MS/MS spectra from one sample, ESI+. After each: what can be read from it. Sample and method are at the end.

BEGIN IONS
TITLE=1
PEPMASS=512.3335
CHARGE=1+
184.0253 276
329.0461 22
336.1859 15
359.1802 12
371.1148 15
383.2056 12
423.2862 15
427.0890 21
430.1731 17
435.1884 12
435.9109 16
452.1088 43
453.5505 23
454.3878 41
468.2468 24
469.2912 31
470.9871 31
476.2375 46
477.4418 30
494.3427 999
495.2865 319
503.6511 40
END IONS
Tentative composition C24H51NO8P+. A better scan would help confirm this. Some main peaks are unassigned, so the spectrum may be mixed. Observed at 3.8 min.

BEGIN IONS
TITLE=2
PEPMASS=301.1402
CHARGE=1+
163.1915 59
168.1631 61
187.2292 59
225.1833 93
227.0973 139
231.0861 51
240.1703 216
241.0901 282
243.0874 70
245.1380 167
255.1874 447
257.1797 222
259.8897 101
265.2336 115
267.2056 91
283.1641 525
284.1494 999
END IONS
Tentative composition C16H22NaO4+. A better scan would help confirm this. Observed at 3.9 min.

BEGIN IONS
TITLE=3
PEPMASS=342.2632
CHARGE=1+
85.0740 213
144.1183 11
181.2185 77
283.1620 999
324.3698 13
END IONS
Tentative composition C19H36NO4+. A better scan would help confirm this. Some main peaks are unassigned, so the spectrum may be mixed. Observed at 4.0 min.

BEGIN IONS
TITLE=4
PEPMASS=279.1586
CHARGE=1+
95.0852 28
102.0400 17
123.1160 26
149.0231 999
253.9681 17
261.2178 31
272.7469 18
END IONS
[M+H]+ of C16H22O4; a weak lead is Dibutyl phthalate, CCCCOC(=O)c1ccccc1C(=O)OCCCC or something close to it. Confidence 0.52. Observed at 4.1 min.
Chance of each structure for C16H22O4 [M+H]+: Dibutyl phthalate, CCCCOC(=O)c1ccccc1C(=O)OCCCC: 0.52; Diisobutyl phthalate, CC(C)COC(=O)c1ccccc1C(=O)OCC(C)C: 0.07; MEHP, CCCCC(CC)COC(=O)c1ccccc1C(=O)O: 0.05; not listed: 0.36
Assigned peaks: 149.0231: C8H5O3+

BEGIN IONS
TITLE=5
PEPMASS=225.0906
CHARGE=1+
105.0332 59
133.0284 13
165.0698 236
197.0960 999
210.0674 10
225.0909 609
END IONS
Tentatively methyl 2-hydroxy-2,2-diphenylacetate, COC(=O)C(O)(c1ccccc1)c1ccccc1 (C15H14O3, [M+H-H2O]+). Confidence 0.69. Observed at 4.3 min.
Chance of each structure for C15H14O3 [M+H-H2O]+: methyl 2-hydroxy-2,2-diphenylacetate, COC(=O)C(O)(c1ccccc1)c1ccccc1: 0.69; not listed: 0.31
Assigned peaks: 225.0909: C15H13O2+ precursor; 197.0960: C14H13O+ (loss of CO); 165.0698: C13H9+ (loss of C2H4O2); 105.0332: C7H5O+

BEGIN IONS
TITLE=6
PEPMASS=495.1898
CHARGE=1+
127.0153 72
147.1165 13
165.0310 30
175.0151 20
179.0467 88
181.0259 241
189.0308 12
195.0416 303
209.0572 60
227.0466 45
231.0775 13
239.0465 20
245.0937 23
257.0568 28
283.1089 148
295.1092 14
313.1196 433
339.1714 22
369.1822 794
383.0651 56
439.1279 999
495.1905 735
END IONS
Tentative formulas, best first: C21H37O9P2+ 0.80. The first would be C21H36O9P2 as [M+H]+. If C21H37O9P2+: fragments: 439.1279 C17H29O9P2+, 383.0651 C13H21O9P2+, 369.1822 C19H30O5P+, 313.1196 C15H22O5P+, 283.1089 C14H20O4P+, 227.0466 C10H12O4P+, 209.0572 C7H14O5P+, 195.0416 C6H12O5P+, 181.0259 C5H10O5P+, 179.0467 C6H12O4P+, 127.0153 C2H8O4P+. Precursor loses C4H8 to 439.1279. Observed at 4.3 min.

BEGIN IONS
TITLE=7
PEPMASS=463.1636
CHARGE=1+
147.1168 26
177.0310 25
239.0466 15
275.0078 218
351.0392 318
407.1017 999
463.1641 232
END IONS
Tentative formulas, best first: C20H33O8P2+ 0.33. Precursor loses C4H8 to 407.1017. Observed at 4.4 min.

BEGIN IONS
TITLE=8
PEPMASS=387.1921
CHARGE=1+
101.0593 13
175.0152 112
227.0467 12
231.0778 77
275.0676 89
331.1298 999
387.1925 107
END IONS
Tentative formulas, best first: C19H32O6P+ 0.56; C24H28NaO3+ 0.09. The first would be C19H31O6P as [M+H]+. If C19H32O6P+: fragments: 331.1298 C15H24O6P+, 275.0676 C11H16O6P+, 231.0778 C10H16O4P+, 175.0152 C6H8O4P+. Precursor loses C4H8 to 331.1298. Observed at 4.4 min.

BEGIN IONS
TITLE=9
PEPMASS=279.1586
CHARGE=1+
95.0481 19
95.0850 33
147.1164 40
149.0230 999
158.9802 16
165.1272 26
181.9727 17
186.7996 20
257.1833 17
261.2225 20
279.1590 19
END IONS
[M+H]+ of C16H22O4; a weak lead is Dibutyl phthalate, CCCCOC(=O)c1ccccc1C(=O)OCCCC or something close to it. Class: Benzene and substituted derivatives. Confidence 0.51. Observed at 4.5 min.
Chance of each structure for C16H22O4 [M+H]+: Dibutyl phthalate, CCCCOC(=O)c1ccccc1C(=O)OCCCC: 0.51; Diisobutyl phthalate, CC(C)COC(=O)c1ccccc1C(=O)OCC(C)C: 0.07; MEHP, CCCCC(CC)COC(=O)c1ccccc1C(=O)O: 0.05; not listed: 0.37
Assigned peaks: 279.1590: C16H23O4+ precursor; 149.0230: C8H5O3+

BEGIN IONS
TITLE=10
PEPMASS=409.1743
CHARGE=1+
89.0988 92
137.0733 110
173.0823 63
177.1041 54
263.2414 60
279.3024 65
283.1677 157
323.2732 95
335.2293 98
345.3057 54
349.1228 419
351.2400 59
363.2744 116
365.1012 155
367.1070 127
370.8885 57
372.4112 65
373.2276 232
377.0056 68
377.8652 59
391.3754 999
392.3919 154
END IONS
Tentative composition C23H25N2O5+. A better scan would help confirm this. Observed at 4.6 min.

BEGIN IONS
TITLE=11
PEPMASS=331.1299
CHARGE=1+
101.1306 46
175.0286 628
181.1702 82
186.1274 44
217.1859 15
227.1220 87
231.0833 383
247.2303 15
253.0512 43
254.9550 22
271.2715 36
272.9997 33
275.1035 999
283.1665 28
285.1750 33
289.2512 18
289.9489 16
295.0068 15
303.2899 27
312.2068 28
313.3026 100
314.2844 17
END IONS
Tentative composition C18H15N6O+. May be an in-source fragment. Confidence 0.60. Observed at 4.6 min.
Assigned peaks: 275.1035: C15H11N6+ (loss of C3H4O)

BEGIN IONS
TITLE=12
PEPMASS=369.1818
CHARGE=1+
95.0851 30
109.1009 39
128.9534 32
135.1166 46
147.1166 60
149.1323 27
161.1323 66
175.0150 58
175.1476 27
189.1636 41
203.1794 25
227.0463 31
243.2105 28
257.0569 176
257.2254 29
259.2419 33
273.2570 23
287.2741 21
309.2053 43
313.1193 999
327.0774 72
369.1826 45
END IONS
Tentative composition C21H25N2O4+. A better scan would help confirm this. Observed at 4.8 min.

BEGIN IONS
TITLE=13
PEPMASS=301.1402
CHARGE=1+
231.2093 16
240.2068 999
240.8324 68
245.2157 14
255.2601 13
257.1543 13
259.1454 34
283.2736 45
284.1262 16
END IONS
The ion is C16H22NaO4+. Another ion of the same compound would help confirm this. Observed at 4.8 min.

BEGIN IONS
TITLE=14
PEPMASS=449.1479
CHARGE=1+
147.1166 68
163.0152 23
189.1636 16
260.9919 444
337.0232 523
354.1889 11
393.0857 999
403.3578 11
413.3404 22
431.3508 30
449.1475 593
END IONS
Tentative formulas, best first: C19H31O8P2+ 0.31; C24H27NaO5P+ 0.12. Precursor loses C4H8 to 393.0857. Small ions: 147.1166 C11H15+. Observed at 4.9 min.

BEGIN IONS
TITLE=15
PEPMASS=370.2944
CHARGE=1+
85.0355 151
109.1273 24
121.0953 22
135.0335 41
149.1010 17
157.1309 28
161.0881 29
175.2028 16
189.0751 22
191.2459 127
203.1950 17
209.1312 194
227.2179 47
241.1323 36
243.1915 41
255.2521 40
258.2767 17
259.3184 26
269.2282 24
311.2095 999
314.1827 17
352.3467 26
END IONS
Tentative composition C21H40NO4+. Observed at 5.1 min.

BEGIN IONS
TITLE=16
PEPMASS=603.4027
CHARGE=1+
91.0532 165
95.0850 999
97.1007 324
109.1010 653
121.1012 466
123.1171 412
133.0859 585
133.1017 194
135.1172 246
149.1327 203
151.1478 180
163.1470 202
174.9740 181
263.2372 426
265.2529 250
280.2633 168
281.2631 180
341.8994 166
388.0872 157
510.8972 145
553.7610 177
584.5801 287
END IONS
Small ions: 151.1478 C11H19+, 149.1327 C11H17+, 135.1172 C10H15+, 133.0859 C6H13O3+, 123.1171 C9H15+, 121.1012 C9H13+, 109.1010 C8H13+, 97.1007 C7H13+, 95.0850 C7H11+. Observed at 5.1 min.

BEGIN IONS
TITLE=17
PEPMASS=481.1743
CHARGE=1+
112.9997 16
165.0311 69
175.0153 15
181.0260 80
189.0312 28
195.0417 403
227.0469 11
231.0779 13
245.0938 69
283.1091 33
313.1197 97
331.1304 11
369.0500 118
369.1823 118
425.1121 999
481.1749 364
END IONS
Tentative formulas, best first: C20H35O9P2+ 0.29. Precursor loses C4H8 to 425.1121. Observed at 5.2 min.

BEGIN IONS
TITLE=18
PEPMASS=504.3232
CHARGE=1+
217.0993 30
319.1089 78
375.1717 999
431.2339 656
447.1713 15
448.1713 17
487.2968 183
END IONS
Tentative composition C29H47NO4P+. Confidence 0.59. Observed at 5.3 min.
Chance of each structure for C29H43O4P [M+NH4]+: CC(C)(C)c1cc2c(c(C(C)(C)C)c1)OP(=O)(O)Oc1c(cc(C(C)(C)C)cc1C(C)(C)C)C2: 0.47; not listed: 0.53
Assigned peaks: 487.2968: C29H44O4P+ (loss of NH3); 431.2339: C25H36O4P+ (loss of C4H11N); 375.1717: C21H28O4P+; 319.1089: C17H20O4P+

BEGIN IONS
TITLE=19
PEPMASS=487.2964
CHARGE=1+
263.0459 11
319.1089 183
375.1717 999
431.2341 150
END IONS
Tentatively CC(C)(C)c1cc2c(c(C(C)(C)C)c1)OP(=O)(O)Oc1c(cc(C(C)(C)C)cc1C(C)(C)C)C2 (C29H43O4P, [M+H]+). Confidence 0.54. Observed at 5.4 min.
Chance of each structure for C29H43O4P [M+H]+: CC(C)(C)c1cc2c(c(C(C)(C)C)c1)OP(=O)(O)Oc1c(cc(C(C)(C)C)cc1C(C)(C)C)C2: 0.54; CC(C)(C)c1ccc2c(C(C)(C)C)c1Cc1c(C(C)(C)C)ccc(c1C(C)(C)C)OP(=O)(O)O2: 0.04; COP1(=O)Oc2c(cc(C(C)(C)C)cc2C(C)(C)C)-c2cc(C(C)(C)C)cc(C(C)(C)C)c2O1: 0.04; CC(C)(C)c1cc2c(c(C(C)(C)C)c1)Cc1c(cc(C(C)(C)C)cc1C(C)(C)C)OP(=O)(O)O2: 0.04; not listed: 0.34
Assigned peaks: 431.2341: C25H36O4P+ (loss of C4H8); 375.1717: C21H28O4P+; 319.1089: C17H20O4P+

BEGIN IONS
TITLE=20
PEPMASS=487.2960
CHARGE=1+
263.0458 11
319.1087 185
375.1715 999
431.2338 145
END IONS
Tentatively CC(C)(C)c1cc2c(c(C(C)(C)C)c1)OP(=O)(O)Oc1c(cc(C(C)(C)C)cc1C(C)(C)C)C2 (C29H43O4P, [M+H]+). Confidence 0.54. Observed at 5.8 min.
Chance of each structure for C29H43O4P [M+H]+: CC(C)(C)c1cc2c(c(C(C)(C)C)c1)OP(=O)(O)Oc1c(cc(C(C)(C)C)cc1C(C)(C)C)C2: 0.54; CC(C)(C)c1ccc2c(C(C)(C)C)c1Cc1c(C(C)(C)C)ccc(c1C(C)(C)C)OP(=O)(O)O2: 0.04; COP1(=O)Oc2c(cc(C(C)(C)C)cc2C(C)(C)C)-c2cc(C(C)(C)C)cc(C(C)(C)C)c2O1: 0.04; CC(C)(C)c1cc2c(c(C(C)(C)C)c1)Cc1c(cc(C(C)(C)C)cc1C(C)(C)C)OP(=O)(O)O2: 0.04; not listed: 0.34
Assigned peaks: 431.2338: C25H36O4P+ (loss of C4H8); 375.1715: C21H28O4P+; 319.1087: C17H20O4P+

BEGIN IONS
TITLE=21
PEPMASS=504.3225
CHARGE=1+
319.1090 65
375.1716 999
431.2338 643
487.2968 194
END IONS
Tentative composition C29H47NO4P+. Confidence 0.59. Observed at 5.9 min.
Chance of each structure for C29H43O4P [M+NH4]+: CC(C)(C)c1cc2c(c(C(C)(C)C)c1)OP(=O)(O)Oc1c(cc(C(C)(C)C)cc1C(C)(C)C)C2: 0.47; not listed: 0.53
Assigned peaks: 487.2968: C29H44O4P+ (loss of NH3); 431.2338: C25H36O4P+ (loss of C4H11N); 375.1716: C21H28O4P+; 319.1090: C17H20O4P+

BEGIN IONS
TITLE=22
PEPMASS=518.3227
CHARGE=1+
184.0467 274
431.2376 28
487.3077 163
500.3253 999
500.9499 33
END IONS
The ion is C26H49NO7P+. A better scan would help confirm this. Some main peaks are unassigned, so the spectrum may be mixed. Observed at 6.0 min.

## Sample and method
Species: Homo sapiens
Acquired on: LTQ Velos ETD
Study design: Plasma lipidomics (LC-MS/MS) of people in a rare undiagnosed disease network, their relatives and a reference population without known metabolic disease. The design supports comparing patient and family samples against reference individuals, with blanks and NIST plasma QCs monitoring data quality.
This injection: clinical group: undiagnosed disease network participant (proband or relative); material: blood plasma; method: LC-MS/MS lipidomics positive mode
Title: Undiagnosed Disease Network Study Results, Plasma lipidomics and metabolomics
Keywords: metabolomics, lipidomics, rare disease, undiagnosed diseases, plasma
